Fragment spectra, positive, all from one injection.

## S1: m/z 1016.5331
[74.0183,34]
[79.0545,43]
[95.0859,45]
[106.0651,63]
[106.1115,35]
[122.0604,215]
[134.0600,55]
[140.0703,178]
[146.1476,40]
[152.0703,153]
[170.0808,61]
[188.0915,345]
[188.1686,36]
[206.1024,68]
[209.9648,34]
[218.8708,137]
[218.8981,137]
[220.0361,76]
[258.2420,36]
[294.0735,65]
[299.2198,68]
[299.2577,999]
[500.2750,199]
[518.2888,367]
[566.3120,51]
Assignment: By mass alone: 122.0604 C7H8NO+, 106.0651 C7H8N+. Retention time: 5.2 min.

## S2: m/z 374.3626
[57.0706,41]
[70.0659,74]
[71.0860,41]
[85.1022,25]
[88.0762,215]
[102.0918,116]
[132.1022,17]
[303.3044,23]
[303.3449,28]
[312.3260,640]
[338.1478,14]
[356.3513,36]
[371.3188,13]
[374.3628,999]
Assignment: [M+H]+ of C22H47NO3; a weak lead is 2-[hexadecyl-[2-(2-hydroxyethoxy)ethyl]amino]ethanol, CCCCCCCCCCCCCCCCN(CCO)CCOCCO or something close to it. Confidence 0.61. Retention time: 5.1 min.
Candidates for C22H47NO3 [M+H]+, with the chance of each: 2-[hexadecyl-[2-(2-hydroxyethoxy)ethyl]amino]ethanol, CCCCCCCCCCCCCCCCN(CCO)CCOCCO, p=0.61 | not listed, p=0.39
Assigned peaks: m/z 57.0706 C4H9+ | m/z 70.0659 C4H8N+ | m/z 71.0860 C5H11+ | m/z 88.0762 C4H10NO+ | m/z 102.0918 C5H12NO+ | m/z 312.3260 C20H42NO+ loss of C2H6O2 | m/z 374.3628 C22H48NO3+ (precursor)

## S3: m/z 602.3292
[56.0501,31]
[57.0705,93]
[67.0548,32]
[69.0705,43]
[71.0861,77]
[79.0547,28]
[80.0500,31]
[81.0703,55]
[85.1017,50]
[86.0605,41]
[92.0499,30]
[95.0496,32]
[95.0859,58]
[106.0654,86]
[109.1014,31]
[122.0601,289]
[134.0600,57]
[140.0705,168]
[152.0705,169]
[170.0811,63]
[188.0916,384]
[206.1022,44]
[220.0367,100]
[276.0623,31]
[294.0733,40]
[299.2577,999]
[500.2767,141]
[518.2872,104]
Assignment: By mass alone: 152.0705 C8H10NO2+, 140.0705 C7H10NO2+, 122.0601 C7H8NO+, 106.0654 C7H8N+, 95.0859 C7H11+, 85.1017 C6H13+, 81.0703 C6H9+, 71.0861 C5H11+, 57.0705 C4H9+. Candidate ion formulas, none certain: C26H53NO12P+ 0.32; C31H49NNaO9+ 0.08. Retention time: 5.2 min.

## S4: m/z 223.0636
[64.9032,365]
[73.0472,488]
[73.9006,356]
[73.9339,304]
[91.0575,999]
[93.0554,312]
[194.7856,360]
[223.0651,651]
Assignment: Reads as metal adduct ion. This scan alone may not settle the call. Confidence 0.82. Retention time: 5.5 min.

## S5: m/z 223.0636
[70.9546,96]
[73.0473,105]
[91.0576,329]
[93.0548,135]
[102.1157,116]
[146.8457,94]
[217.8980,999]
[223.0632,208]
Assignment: Reads as metal adduct ion. This scan alone may not settle the call. Confidence 0.82. Retention time: 5.1 min.

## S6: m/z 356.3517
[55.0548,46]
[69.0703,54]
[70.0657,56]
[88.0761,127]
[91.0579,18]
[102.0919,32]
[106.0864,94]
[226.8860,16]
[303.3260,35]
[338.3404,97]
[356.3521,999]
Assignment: Likely n-oleyldiethanolamine, CCCCCCCCC=CCCCCCCCCN(CCO)CCO or a close isomer (C22H45NO2, [M+H]+). Confidence 0.71. Retention time: 5.2 min.
Candidates for C22H45NO2 [M+H]+, with the chance of each: n-oleyldiethanolamine, CCCCCCCCC=CCCCCCCCCN(CCO)CCO, p=0.71 | not listed, p=0.29
Assigned peaks: m/z 55.0548 C4H7+ | m/z 69.0703 C5H9+ | m/z 70.0657 C4H8N+ | m/z 88.0761 C4H10NO+ | m/z 102.0919 C5H12NO+ | m/z 106.0864 C4H12NO2+ | m/z 356.3521 C22H46NO2+ (precursor)

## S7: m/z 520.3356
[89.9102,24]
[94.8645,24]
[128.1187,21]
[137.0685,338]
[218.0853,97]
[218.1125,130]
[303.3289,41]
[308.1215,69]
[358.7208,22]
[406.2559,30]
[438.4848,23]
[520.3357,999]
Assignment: C26H47N3NaO6+; most likely C26H47N3O6 as [M+Na]+. No structure assigned. This scan alone may not settle the call. Confidence 0.70. Retention time: 5.5 min.
Assigned peaks: m/z 128.1187 C6H14N3+ | m/z 137.0685 C5H10N2NaO+ | m/z 308.1215 C12H19N3NaO5+ | m/z 406.2559 C21H37NNaO5+ | m/z 520.3357 C26H47N3NaO6+ (precursor)

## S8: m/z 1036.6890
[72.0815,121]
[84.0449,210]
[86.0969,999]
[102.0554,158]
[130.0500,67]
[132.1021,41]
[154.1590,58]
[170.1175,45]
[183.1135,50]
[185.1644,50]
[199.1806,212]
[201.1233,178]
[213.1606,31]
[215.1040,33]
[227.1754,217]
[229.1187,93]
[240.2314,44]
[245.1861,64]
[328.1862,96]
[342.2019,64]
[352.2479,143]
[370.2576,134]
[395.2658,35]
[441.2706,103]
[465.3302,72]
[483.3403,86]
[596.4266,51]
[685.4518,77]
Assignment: C53H94N7O13+; most likely C53H93N7O13 as [M+H]+. No structure assigned. Likely class: Peptidomimetics. Confidence 1.00. Retention time: 5.3 min.
Candidates for C53H93N7O13 [M+H]+, with the chance of each: Surfactin C, CC(C)CCCCCCCCCC1CC(O)=NC(CCC(=O)O)C(O)=NC(CC(C)C)C(O)=NC(CC(C)C)C(O)=NC(C(C)C)C(O)=NC(CC(=O)O)C(O)=NC(CC(C)C)C(O)=NC(CC(C)C)C(=O)O1, p=0.30 | CCCCCCCCCCCCC1CC(=O)NC(CCC(=O)O)C(=O)NC(CC(C)C)C(=O)NC(CC(C)C)C(=O)NC(C(C)C)C(=O)NC(CC(=O)O)C(=O)NC(CC(C)C)C(=O)NC(CC(C)C)C(=O)O1, p=0.15 | CC(C)CCCCCCCCCCC1OC(=O)C(CC(C)C)NC(=O)C(CC(C)C)NC(=O)C(CC(=O)O)NC(=O)C(C(C)C)NC(=O)C(CC(C)C)NC(=O)C(CC(C)C)NC(=O)C(CCC(=O)O)NC1=O, p=0.07 | CCC(C)CCCCCCCCC1CC(O)=NC(CCC(=O)O)C(O)=NC(CC(C)C)C(O)=NC(CC(C)C)C(O)=NC(C(C)C)C(O)=NC(CC(=O)O)C(O)=NC(CC(C)C)C(O)=NC(CC(C)C)C(=O)O1, p=0.06 | CCC(C)CCCCCCCCC1CC(=O)NC(CCC(=O)O)C(=O)NC(CC(C)C)C(=O)NC(CC(C)C)C(=O)NC(C(C)C)C(=O)NC(CC(=O)O)C(=O)NC(CC(C)C)C(=O)NC(C(C)CC)C(=O)O1, p=0.05 | not listed, p=0.37
Assigned peaks: m/z 72.0815 C4H10N+ | m/z 84.0449 C4H6NO+ | m/z 86.0969 C5H12N+ | m/z 102.0554 C4H8NO2+ | m/z 130.0500 C5H8NO3+ | m/z 132.1021 C6H14NO2+ | m/z 154.1590 C10H20N+ | m/z 170.1175 C9H16NO2+ | m/z 183.1135 C9H15N2O2+ | m/z 185.1644 C10H21N2O+ | m/z 199.1806 C11H23N2O+ | m/z 201.1233 C9H17N2O3+ | m/z 227.1754 C12H23N2O2+ | m/z 229.1187 C10H17N2O4+ | m/z 245.1861 C12H25N2O3+ | m/z 328.1862 C15H26N3O5+ | m/z 352.2479 C20H34NO4+ | m/z 370.2576 C16H32N7O3+ | m/z 465.3302 C21H45N4O7+ | m/z 483.3403 C21H47N4O8+

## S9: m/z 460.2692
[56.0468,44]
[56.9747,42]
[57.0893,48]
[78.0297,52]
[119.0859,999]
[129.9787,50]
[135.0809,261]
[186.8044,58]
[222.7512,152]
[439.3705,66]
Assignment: Composition C26H38NO6+; not identified further. This scan alone may not settle the call. Confidence 0.92. Retention time: 5.3 min.
Candidates for C26H34O6 [M+NH4]+, with the chance of each: CC(C)(CCCOc1ccc(OCCCC(C)(C)C(=O)O)c(-c2ccccc2)c1)C(=O)O, p=0.10 | not listed, p=0.90
Assigned peaks: m/z 119.0859 C9H11+ | m/z 135.0809 C9H11O+

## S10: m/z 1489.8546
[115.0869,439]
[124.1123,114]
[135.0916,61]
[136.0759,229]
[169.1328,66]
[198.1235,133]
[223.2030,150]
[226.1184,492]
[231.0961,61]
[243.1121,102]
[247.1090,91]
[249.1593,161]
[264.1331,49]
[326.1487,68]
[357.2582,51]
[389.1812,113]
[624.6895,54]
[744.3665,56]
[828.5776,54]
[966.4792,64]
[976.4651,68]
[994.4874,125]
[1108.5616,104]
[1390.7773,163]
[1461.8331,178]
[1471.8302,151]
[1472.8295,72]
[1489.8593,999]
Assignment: [M+H]+ of C75H116N12O19; a weak lead is SNA-60-367-23, CCC(C)C1NC(=O)C(Cc2ccc(O)cc2)NC(=O)C(CCC(N)=O)NC(=O)C2CCCN2C(=O)C(C(C)C)NC(=O)C(CCC(=O)O)NC(=O)C(C(C)O)NC(=O)C(NC(=O)C(CCCN)NC(=O)C(CCC(=O)O)NC(=O)CCCCCCCCCCCCCC(C)C)Cc2ccc(cc2)OC1=O or something close to it. This scan alone may not settle the call. Confidence 0.51. Retention time: 5.5 min.
Candidates for C75H116N12O19 [M+H]+, with the chance of each: SNA-60-367-23, CCC(C)C1NC(=O)C(Cc2ccc(O)cc2)NC(=O)C(CCC(N)=O)NC(=O)C2CCCN2C(=O)C(C(C)C)NC(=O)C(CCC(=O)O)NC(=O)C(C(C)O)NC(=O)C(NC(=O)C(CCCN)NC(=O)C(CCC(=O)O)NC(=O)CCCCCCCCCCCCCC(C)C)Cc2ccc(cc2)OC1=O, p=0.15 | SNA-60-367-21, CCC(C)CCCCCCCCCCCCC(=O)NC(CCC(=O)O)C(=O)NC(CCCN)C(=O)NC1Cc2ccc(cc2)OC(=O)C(C(C)CC)NC(=O)C(Cc2ccc(O)cc2)NC(=O)C(CCC(N)=O)NC(=O)C2CCCN2C(=O)C(C(C)C)NC(=O)C(CCC(=O)O)NC(=O)C(C(C)O)NC1=O, p=0.09 | not listed, p=0.76
Assigned peaks: m/z 115.0869 C5H11N2O+ | m/z 124.1123 C8H14N+ | m/z 135.0916 C8H11N2+ | m/z 136.0759 C8H10NO+ | m/z 198.1235 C9H16N3O2+ | m/z 226.1184 C10H16N3O3+ | m/z 243.1121 C12H13N5O+• | m/z 247.1090 C13H15N2O3+ | m/z 249.1593 C14H21N2O2+ | m/z 326.1487 C14H16N9O+ | m/z 1390.7773 C71H108N9O19+ loss of C4H9N3 | m/z 1461.8331 C74H115N11O19+• | m/z 1472.8295 C75H114N11O19+ loss of NH3 | m/z 1489.8593 C75H117N12O19+ (precursor)

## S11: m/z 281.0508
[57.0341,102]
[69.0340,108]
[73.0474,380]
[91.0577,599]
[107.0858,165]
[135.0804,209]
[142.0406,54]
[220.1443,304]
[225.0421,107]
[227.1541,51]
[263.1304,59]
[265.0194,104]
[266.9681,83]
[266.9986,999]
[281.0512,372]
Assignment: Reads as siloxane background ion. Confidence 0.95. Retention time: 5.1 min.

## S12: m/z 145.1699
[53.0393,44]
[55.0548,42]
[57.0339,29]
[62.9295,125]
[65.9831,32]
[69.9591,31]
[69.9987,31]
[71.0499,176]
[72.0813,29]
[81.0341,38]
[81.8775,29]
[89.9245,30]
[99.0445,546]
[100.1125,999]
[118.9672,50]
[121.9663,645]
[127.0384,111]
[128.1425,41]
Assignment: C8H21N2+; most likely C8H20N2 as [M+H]+. No structure assigned. Some main peaks are unassigned, so the spectrum may be mixed. Retention time: 5.5 min.

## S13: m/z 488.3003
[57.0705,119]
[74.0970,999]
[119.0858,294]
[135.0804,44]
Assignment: Tentative composition C28H42NO6+. This scan alone may not settle the call. Confidence 0.68. Retention time: 5.4 min.
Assigned peaks: m/z 57.0705 C4H9+ | m/z 74.0970 C4H12N+ | m/z 119.0858 C9H11+ | m/z 135.0804 C9H11O+

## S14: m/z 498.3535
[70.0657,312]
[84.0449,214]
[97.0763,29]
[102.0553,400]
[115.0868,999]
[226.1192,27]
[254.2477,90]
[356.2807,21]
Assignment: Tentative composition C26H48N3O6+. Confidence 0.82. Retention time: 5.5 min.
Assigned peaks: m/z 70.0657 C4H8N+ | m/z 84.0449 C4H6NO+ | m/z 102.0553 C4H8NO2+ | m/z 115.0868 C5H11N2O+ | m/z 254.2477 C16H32NO+

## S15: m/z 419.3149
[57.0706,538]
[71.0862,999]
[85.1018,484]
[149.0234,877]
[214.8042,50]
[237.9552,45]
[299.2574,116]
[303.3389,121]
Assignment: C26H43O4+; most likely C26H42O4 as [M+H]+. No structure assigned. Likely class: Benzene and substituted derivatives. Confidence 0.97. Retention time: 5.3 min.
Candidates for C26H42O4 [M+H]+, with the chance of each: Diisononyl phthalate, CC(C)CCCCCCOC(=O)c1ccccc1C(=O)OCCCCCCC(C)C, p=0.30 | Bis(3,5,5-trimethylhexyl) phthalate, CC(CCOC(=O)c1ccccc1C(=O)OCCC(C)CC(C)(C)C)CC(C)(C)C, p=0.05 | bis(2,4-dimethylheptyl) benzene-1,2-dicarboxylate, CCCC(C)CC(C)COC(=O)c1ccccc1C(=O)OCC(C)CC(C)CCC, p=0.03 | not listed, p=0.62
Assigned peaks: m/z 57.0706 C4H9+ | m/z 71.0862 C5H11+ | m/z 85.1018 C6H13+ | m/z 149.0234 C8H5O3+ | m/z 299.2574 C18H35O3+

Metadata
The study covers: Botrytis cinerea, Bacillus subtilis
Acquired on: Q Exactive HF
Study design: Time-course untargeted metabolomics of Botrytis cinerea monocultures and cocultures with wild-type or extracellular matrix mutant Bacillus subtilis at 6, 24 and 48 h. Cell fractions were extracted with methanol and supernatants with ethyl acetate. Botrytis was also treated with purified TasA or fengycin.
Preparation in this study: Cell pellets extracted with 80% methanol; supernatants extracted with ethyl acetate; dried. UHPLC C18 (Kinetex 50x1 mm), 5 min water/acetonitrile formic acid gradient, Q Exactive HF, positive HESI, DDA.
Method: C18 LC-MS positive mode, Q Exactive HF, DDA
Title: Botrytis-Bacillus - Interaction
